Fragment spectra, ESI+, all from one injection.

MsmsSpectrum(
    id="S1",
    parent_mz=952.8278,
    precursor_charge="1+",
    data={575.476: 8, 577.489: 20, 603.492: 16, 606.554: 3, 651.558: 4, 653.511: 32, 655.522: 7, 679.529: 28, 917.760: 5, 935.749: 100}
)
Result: Ion formula probably C61H110NO6+. Some main peaks are unassigned, so the spectrum may be mixed. Retention time: 27.8 min.

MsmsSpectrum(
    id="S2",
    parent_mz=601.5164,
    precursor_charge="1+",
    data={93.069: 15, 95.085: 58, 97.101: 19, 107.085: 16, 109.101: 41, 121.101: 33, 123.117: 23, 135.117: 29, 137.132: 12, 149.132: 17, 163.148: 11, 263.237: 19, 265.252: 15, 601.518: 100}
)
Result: Ion formula probably C39H69O4+. Retention time: 27.8 min.

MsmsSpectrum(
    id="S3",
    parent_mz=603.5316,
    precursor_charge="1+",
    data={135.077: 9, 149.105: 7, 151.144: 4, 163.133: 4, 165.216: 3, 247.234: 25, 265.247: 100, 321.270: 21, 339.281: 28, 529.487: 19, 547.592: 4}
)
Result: Ion formula C39H71O4+; adduct and structure open. This scan alone may not settle the call. Some main peaks are unassigned, so the spectrum may be mixed. Retention time: 28.0 min.

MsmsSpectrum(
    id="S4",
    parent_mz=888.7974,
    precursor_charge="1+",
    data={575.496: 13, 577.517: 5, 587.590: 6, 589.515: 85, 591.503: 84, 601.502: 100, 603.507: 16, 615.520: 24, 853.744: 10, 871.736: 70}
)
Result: Ion formula C56H106NO6+; adduct and structure open. Retention time: 27.9 min.

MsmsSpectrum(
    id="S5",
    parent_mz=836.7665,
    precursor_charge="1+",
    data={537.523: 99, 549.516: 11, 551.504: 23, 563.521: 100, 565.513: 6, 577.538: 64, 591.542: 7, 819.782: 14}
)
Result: Ion formula C52H102NO6+; adduct and structure open. This scan alone may not settle the call. Retention time: 27.8 min.

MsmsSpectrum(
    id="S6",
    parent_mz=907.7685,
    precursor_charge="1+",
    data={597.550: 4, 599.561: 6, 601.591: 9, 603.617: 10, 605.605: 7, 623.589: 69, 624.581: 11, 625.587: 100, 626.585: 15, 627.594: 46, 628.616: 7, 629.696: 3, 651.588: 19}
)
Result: Ion C57H104NaO6+, likely [M+Na]+ of C57H104O6; structure open. This scan alone may not settle the call. Retention time: 28.2 min.

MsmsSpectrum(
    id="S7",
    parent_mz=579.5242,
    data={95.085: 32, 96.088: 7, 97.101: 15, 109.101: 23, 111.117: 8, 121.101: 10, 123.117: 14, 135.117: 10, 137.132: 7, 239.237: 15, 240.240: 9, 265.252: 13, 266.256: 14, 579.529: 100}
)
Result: Low-mass fragments fit 109.101 C8H13+, 97.101 C7H13+, 95.085 C7H11+. Retention time: 28.1 min.

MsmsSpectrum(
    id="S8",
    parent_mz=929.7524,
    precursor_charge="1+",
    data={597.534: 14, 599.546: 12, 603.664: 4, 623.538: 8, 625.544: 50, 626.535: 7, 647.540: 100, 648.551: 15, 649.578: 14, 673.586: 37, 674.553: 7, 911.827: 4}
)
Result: Ion formula probably C59H102NaO6+. Retention time: 27.5 min.

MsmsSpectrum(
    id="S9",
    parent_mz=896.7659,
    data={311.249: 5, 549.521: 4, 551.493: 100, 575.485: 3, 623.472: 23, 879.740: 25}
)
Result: Precursor loses NH3 to 879.740. Ion formula probably C57H102NO6+. Retention time: 27.3 min.

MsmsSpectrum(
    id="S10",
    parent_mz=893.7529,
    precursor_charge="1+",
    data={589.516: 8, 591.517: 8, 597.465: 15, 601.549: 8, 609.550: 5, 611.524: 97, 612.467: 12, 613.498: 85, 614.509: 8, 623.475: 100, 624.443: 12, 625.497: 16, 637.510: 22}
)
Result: Ion formula C56H102NaO6+; adduct and structure open. This scan alone may not settle the call. Retention time: 27.9 min.

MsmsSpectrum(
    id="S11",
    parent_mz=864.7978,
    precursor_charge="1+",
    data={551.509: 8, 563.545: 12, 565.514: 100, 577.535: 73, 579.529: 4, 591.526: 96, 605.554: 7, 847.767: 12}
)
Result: Ion formula probably C54H106NO6+. This scan alone may not settle the call. Retention time: 28.2 min.

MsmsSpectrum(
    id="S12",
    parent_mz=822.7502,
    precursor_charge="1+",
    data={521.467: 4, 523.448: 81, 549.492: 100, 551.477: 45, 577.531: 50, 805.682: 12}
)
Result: Ion formula probably C51H100NO6+. Retention time: 27.7 min.

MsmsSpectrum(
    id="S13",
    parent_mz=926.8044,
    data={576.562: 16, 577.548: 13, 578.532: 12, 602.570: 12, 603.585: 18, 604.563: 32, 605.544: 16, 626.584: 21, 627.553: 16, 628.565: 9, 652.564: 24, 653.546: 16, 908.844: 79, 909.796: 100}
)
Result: Ion formula C59H106NO6+; adduct and structure open. The selected precursor is its M+2 isotope peak. Retention time: 27.5 min.

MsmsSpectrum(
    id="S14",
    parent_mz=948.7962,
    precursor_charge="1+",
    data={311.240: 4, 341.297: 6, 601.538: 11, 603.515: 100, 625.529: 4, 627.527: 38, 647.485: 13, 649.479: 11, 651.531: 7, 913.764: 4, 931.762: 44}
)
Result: Ion formula C61H106NO6+; adduct and structure open. This scan alone may not settle the call. Retention time: 27.4 min.

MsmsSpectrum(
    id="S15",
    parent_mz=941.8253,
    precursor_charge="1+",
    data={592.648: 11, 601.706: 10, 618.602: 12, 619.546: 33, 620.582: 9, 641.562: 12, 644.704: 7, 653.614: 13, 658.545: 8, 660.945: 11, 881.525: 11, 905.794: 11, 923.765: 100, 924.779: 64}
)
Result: Ion formula probably C59H109N2O6+. Another ion of the same compound would help confirm this. Retention time: 27.7 min.

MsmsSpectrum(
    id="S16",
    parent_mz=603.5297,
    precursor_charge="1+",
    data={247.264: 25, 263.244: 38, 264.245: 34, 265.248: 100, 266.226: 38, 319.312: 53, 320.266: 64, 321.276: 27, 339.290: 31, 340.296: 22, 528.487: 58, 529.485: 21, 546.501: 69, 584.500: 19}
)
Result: Ion formula probably C39H71O4+. This scan alone may not settle the call. Retention time: 27.7 min.

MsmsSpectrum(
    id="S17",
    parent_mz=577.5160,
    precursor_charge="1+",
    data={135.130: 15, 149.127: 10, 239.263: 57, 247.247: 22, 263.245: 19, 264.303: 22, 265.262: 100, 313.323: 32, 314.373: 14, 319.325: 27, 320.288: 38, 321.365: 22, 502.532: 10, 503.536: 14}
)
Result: Ion formula C37H69O4+; adduct and structure open. This scan alone may not settle the call. Retention time: 27.6 min.

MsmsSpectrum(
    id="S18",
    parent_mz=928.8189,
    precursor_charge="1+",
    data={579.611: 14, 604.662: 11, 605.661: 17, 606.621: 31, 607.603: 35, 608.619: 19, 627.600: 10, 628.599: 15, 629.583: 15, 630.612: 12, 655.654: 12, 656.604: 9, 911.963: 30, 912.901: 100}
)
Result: Ion formula C59H108NO6+; adduct and structure open. The selected precursor is its M+2 isotope peak. Retention time: 27.9 min.

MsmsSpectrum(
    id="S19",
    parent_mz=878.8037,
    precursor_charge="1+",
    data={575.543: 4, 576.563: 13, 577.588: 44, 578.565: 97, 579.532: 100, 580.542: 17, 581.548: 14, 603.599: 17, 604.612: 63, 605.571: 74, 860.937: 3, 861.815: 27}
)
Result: Ion formula probably C55H106NO6+. The selected precursor is its M+2 isotope peak. Retention time: 28.1 min.

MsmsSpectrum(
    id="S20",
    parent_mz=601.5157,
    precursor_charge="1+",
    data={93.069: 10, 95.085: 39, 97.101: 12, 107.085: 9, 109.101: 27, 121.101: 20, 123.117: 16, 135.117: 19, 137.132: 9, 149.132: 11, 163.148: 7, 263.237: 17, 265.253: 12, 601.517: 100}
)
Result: Fragments: 121.101 C9H13+, 109.101 C8H13+, 95.085 C7H11+. Ion C39H69O4+, likely [M+H-H2O]+ of C39H70O5; structure open. Retention time: 27.2 min.

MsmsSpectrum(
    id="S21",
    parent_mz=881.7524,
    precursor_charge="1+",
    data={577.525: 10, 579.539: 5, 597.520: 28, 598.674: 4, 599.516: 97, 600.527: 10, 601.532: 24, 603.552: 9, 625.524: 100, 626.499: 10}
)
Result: Ion formula C55H102NaO6+; adduct and structure open. This scan alone may not settle the call. Retention time: 28.2 min.

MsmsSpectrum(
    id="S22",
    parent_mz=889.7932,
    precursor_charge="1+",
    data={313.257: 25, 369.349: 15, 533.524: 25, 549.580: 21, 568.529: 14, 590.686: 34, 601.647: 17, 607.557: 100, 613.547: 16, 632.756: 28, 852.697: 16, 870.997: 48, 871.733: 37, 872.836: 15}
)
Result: Ion formula probably C55H105N2O6+. Another ion of the same compound would help confirm this. Retention time: 27.7 min.

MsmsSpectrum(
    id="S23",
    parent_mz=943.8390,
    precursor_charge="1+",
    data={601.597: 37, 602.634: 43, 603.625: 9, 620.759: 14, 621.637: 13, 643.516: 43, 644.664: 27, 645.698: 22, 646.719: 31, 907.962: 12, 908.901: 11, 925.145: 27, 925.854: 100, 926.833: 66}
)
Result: Ion formula probably C59H111N2O6+. Another ion of the same compound would help confirm this. Retention time: 28.2 min.

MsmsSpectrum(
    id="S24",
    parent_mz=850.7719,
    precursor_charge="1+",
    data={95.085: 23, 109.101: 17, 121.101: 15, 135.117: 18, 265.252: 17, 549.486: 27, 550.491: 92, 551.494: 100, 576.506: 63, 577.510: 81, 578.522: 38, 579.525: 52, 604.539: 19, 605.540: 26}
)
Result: Ion formula C53H102NO6+; adduct and structure open. The selected precursor is its M+2 isotope peak. Retention time: 27.6 min.

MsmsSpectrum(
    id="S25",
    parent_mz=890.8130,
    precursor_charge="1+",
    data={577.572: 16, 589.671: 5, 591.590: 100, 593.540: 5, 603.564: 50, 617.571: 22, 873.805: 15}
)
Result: Ion formula probably C56H108NO6+. This scan alone may not settle the call. Retention time: 28.2 min.

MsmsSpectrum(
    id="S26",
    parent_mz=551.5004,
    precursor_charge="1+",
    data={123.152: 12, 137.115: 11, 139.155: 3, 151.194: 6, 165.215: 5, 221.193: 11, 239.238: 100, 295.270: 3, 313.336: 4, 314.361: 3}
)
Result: Ion formula probably C35H67O4+. Retention time: 27.7 min.

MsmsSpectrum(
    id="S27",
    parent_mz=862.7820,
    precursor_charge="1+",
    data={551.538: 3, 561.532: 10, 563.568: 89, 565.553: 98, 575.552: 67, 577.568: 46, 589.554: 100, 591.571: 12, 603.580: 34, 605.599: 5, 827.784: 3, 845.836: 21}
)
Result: Ion formula probably C54H104NO6+. Retention time: 28.0 min.

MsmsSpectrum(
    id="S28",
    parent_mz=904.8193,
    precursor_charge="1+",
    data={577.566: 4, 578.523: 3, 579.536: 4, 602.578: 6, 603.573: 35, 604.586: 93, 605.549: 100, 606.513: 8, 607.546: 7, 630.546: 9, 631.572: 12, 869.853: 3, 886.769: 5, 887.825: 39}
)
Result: Ion formula C57H108NO6+; adduct and structure open. The selected precursor is its M+2 isotope peak. Retention time: 28.0 min.

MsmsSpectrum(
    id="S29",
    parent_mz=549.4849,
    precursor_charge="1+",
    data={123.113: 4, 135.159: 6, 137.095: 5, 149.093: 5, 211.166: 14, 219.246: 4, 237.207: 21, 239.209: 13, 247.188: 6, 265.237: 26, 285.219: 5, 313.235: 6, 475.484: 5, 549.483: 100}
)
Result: Precursor loses C2H2O3 to 475.484. Ion formula C35H65O4+; adduct and structure open. This scan alone may not settle the call. Retention time: 27.6 min.

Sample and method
Organism: Homo sapiens
Instrument: LTQ Velos ETD
Study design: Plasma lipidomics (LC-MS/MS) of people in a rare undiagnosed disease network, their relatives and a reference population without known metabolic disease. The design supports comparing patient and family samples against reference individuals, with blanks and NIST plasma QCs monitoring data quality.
Material: blood plasma
Method: LC-MS/MS lipidomics positive mode
Clinical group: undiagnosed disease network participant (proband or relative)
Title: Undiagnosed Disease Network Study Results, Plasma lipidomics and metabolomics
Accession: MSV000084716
